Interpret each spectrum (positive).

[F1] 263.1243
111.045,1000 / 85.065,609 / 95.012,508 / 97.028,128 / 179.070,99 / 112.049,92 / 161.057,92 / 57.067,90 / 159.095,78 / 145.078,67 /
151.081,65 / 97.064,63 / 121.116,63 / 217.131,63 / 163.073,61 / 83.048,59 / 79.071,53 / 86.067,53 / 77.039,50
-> No annotation. tR 11.6 min.

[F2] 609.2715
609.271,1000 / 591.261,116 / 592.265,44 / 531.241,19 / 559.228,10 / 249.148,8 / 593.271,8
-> Tentative composition C32H42NaO10+. This scan alone may not settle the call. tR 20.7 min.
Peaks: 609.271 = C32H42NaO10+ (precursor) | 591.261 = C32H40NaO9+ (loss of H2O)

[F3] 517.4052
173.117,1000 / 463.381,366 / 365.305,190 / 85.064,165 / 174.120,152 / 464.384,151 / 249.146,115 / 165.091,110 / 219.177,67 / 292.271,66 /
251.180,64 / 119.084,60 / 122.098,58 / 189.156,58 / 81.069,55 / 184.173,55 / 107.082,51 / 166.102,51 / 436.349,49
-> Mass differences fit 3 H2O to 463.381. Fragments with one fitting formula: 122.098 C8H12N+. tR 18.7 min.

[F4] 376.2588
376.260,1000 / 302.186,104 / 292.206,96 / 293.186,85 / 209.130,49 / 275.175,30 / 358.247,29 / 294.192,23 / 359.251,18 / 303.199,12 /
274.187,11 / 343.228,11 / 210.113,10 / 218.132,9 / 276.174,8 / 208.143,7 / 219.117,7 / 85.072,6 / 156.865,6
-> [M+H]+ of C21H33N3O3, probably CC(C)(C)C(=O)Nc1cc(NC(=O)C(C)(C)C)cc(NC(=O)C(C)(C)C)c1. tR 12.8 min.
Peaks: 376.260 = C21H34N3O3+ (precursor) | 358.247 = C21H32N3O2+ (loss of H2O) | 303.199 = C19H27O3+ (loss of C2H7N3) | 302.186 = C17H24N3O2+ (loss of C4H10O) | 293.186 = C16H25N2O3+ (loss of C5H9N) | 275.175 = C16H23N2O2+ | 210.113 = C11H16NO3+ | 209.130 = C11H17N2O2+ | 208.143 = C11H18N3O+
Chance of each structure for C21H33N3O3 [M+H]+: CC(C)(C)C(=O)Nc1cc(NC(=O)C(C)(C)C)cc(NC(=O)C(C)(C)C)c1, p=0.74 | other, p=0.26

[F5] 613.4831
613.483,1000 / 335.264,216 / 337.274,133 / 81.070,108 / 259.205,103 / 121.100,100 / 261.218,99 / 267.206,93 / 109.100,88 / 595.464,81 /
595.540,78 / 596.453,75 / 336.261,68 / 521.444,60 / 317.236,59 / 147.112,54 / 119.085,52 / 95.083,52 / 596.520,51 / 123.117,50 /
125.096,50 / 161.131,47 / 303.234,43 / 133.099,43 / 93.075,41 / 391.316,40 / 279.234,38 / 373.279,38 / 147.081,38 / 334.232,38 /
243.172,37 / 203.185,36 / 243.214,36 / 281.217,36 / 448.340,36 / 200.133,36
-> Tentative composition C39H65O5+. tR 23.5 min.

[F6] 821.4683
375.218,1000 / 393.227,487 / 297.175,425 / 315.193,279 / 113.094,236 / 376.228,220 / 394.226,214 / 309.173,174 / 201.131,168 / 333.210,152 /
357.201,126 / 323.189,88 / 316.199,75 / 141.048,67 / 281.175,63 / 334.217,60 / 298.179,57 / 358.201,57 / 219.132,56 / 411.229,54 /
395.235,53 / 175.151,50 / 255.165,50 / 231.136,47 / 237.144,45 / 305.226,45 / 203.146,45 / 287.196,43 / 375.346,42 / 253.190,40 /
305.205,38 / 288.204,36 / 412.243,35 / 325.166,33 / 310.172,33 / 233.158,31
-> Tentative composition C44H69O14+. tR 13.3 min.
Peaks: 411.229 = C29H31O2+ | 395.235 = C29H31O+ | 375.346 = C22H47O4+ | 375.218 = C22H31O5+ | 333.210 = C20H29O4+ | 323.189 = C18H27O5+ | 315.193 = C20H27O3+ | 309.173 = C17H25O5+ | 305.226 = C23H29+ | 281.175 = C16H25O4+ | 231.136 = C15H19O2+ | 203.146 = C14H19O+

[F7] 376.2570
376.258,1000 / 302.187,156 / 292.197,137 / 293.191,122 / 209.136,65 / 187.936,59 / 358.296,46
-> Tentatively CC(C)(C)C(=O)Nc1cc(NC(=O)C(C)(C)C)cc(NC(=O)C(C)(C)C)c1 (C21H33N3O3, [M+H]+). This scan alone may not settle the call. tR 23.8 min.
Peaks: 376.258 = C21H34N3O3+ (precursor) | 302.187 = C17H24N3O2+ (loss of C4H10O)
Chance of each structure for C21H33N3O3 [M+H]+: CC(C)(C)C(=O)Nc1cc(NC(=O)C(C)(C)C)cc(NC(=O)C(C)(C)C)c1, p=0.60 | other, p=0.40

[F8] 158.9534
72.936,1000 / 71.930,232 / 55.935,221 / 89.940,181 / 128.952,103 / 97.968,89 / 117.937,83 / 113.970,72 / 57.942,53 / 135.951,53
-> Likely inorganic or metal-containing ion. tR 27.8 min.

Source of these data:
Organism: Myoporum bateae
MS platform: micrOTOF-Q II
Sample: material: leaf extract; setting: southeastern temperate; phylogenetic clade: ag
Dataset: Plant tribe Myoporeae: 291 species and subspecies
